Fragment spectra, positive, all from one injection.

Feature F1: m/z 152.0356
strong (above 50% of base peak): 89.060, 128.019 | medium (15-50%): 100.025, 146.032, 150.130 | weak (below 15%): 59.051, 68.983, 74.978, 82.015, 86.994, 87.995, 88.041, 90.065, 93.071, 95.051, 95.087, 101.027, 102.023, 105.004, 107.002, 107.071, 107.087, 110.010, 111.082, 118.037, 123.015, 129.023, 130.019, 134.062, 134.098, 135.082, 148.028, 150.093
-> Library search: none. Formula: undetermined. Low-mass fragments fit 89.060 C4H9O2+. Commonly read as 89.060 (polyethylene glycol unit), though other structures fit. RT 169 s.

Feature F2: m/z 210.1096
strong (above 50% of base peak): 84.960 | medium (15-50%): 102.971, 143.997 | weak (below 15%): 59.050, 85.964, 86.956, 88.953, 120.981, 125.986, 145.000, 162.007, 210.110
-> Tentative composition C9H17NNaO3+. This ion alone may not settle the call. Some main peaks are unassigned, so the spectrum may be mixed. RT 193 s.

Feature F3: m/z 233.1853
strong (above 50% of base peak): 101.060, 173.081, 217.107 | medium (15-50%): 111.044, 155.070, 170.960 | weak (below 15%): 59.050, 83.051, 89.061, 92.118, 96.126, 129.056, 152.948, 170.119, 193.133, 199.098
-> Tentative composition C11H25N2O3+. This ion alone may not settle the call. Some main peaks are unassigned, so the spectrum may be mixed. RT 194 s.

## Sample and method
Species named by the depositors: Law enforcement seizures, Powder
Preparation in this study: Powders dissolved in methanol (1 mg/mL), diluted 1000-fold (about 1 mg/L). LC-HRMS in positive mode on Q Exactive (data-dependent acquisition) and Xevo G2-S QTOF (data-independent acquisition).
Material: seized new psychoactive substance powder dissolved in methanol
Extract: methanol
Study: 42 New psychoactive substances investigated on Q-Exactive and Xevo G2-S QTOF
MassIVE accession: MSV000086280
